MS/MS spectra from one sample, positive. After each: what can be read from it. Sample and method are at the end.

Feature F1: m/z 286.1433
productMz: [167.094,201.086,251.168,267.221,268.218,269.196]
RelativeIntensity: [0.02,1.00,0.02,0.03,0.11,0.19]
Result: Best ion formula, uncertain: C17H20NO3+. This scan alone may not settle the call. Some main peaks are unassigned, so the spectrum may be mixed. tR 4.1 min.

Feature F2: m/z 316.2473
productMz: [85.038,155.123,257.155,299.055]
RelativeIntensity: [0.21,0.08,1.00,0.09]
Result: Best ion formula, uncertain: C17H34NO4+. Some main peaks are unassigned, so the spectrum may be mixed. tR 3.4 min.

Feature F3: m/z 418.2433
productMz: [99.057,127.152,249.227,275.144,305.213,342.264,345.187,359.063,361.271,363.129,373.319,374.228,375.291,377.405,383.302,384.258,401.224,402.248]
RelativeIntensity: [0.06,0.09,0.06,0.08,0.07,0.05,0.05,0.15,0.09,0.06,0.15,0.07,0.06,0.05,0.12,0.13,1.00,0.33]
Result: Best ion formula, uncertain: C20H36NO8+. This scan alone may not settle the call. Some main peaks are unassigned, so the spectrum may be mixed. tR 3.8 min.

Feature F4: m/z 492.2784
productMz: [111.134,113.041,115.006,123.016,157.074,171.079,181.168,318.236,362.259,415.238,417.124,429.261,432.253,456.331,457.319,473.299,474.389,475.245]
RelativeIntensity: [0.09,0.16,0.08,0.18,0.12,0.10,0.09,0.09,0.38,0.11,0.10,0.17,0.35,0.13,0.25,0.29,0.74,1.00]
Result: Ion formula C23H42NO10+; adduct and structure open. This scan alone may not settle the call. tR 3.3 min.

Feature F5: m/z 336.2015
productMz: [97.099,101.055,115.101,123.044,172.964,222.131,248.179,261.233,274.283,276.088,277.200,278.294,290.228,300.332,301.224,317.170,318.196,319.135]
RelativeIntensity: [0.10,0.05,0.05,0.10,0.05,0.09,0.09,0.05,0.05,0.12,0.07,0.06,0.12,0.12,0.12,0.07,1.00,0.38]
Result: Best ion formula, uncertain: C15H30NO7+. This scan alone may not settle the call. Some main peaks are unassigned, so the spectrum may be mixed. tR 3.3 min.

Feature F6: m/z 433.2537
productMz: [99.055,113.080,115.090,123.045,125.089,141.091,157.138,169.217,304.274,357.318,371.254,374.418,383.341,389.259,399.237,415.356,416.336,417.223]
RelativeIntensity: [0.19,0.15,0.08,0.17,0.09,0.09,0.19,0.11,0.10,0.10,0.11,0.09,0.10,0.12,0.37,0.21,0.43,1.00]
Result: Low-mass fragments fit 141.091 C8H13O2+, 99.055 C4H7N2O+. tR 3.5 min.

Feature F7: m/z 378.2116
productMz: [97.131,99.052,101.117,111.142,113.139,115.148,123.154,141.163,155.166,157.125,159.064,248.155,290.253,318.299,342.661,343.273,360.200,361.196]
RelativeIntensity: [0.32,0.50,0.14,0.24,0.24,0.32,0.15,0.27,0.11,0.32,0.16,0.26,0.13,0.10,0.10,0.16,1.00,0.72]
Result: Mass differences fit H2O to 360.200. Low-mass fragments fit 141.163 C10H21+, 115.148 C8H19+. tR 3.5 min.

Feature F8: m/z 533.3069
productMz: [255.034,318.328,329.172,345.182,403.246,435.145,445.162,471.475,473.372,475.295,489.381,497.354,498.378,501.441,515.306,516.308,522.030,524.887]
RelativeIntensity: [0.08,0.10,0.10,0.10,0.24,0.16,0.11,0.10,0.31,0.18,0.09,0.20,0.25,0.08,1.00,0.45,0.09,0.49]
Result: Best ion formula, uncertain: C28H46NaO8+. Some main peaks are unassigned, so the spectrum may be mixed. tR 3.5 min.

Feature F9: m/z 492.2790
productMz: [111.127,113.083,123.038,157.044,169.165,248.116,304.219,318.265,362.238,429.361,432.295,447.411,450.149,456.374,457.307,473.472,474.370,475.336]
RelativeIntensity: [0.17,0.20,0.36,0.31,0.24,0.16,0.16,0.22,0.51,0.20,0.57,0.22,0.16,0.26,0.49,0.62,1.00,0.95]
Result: Ion formula C23H42NO10+; adduct and structure open. This scan alone may not settle the call. Some main peaks are unassigned, so the spectrum may be mixed. tR 4.0 min.

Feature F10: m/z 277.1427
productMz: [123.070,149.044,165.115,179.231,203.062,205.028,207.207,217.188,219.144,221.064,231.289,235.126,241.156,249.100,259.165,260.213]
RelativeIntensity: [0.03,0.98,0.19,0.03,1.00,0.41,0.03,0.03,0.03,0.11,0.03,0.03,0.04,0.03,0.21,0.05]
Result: Reads as siloxane background ion. Estimated probability 0.95. tR 3.9 min.

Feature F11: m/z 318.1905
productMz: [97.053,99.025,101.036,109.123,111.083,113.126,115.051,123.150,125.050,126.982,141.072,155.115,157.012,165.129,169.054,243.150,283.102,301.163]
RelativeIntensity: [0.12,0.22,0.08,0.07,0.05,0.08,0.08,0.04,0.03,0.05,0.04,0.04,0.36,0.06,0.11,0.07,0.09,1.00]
ion: [null,null,null,null,null,null,null,null,null,null,null,null,null,null,null,null,null,"C15H25O6+ (NH3 lost)"]
Result: Best ion formula, uncertain: C15H28NO6+. This scan alone may not settle the call. Estimated probability 0.86. tR 3.8 min.

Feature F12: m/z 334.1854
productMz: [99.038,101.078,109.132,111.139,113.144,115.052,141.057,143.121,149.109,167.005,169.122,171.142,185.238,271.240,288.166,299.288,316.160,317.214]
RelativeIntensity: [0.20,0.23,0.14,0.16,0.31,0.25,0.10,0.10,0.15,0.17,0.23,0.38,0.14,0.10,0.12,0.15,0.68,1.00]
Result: Ion formula C15H28NO7+; adduct and structure open. This scan alone may not settle the call. Some main peaks are unassigned, so the spectrum may be mixed. tR 3.8 min.

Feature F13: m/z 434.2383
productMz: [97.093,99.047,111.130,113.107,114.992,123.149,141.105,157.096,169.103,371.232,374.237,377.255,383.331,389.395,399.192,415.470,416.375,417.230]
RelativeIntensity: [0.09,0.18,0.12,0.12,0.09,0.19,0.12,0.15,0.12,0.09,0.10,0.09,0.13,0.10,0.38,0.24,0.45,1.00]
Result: Best ion formula, uncertain: C20H36NO9+. This scan alone may not settle the call. Some main peaks are unassigned, so the spectrum may be mixed. tR 3.8 min.

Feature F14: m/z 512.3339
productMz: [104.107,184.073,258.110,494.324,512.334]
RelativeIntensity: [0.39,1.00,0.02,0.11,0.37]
ion: ["C5H14NO+","C5H15NO4P+",null,"C24H49NO7P+ (H2O lost)","C24H51NO8P+ (precursor)"]
Result: Tentatively the lipid LPC 16:0;O (C24H50NO8P, [M+H]+). Estimated probability 0.99. tR 3.7 min.

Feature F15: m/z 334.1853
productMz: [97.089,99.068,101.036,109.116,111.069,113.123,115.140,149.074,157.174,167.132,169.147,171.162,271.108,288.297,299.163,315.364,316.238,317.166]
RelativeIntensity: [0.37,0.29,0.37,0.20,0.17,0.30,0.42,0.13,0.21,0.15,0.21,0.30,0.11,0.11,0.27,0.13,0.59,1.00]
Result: Ion formula C15H28NO7+; adduct and structure open. This scan alone may not settle the call. Some main peaks are unassigned, so the spectrum may be mixed. tR 3.4 min.

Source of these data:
Acquired on: LTQ Velos ETD
Study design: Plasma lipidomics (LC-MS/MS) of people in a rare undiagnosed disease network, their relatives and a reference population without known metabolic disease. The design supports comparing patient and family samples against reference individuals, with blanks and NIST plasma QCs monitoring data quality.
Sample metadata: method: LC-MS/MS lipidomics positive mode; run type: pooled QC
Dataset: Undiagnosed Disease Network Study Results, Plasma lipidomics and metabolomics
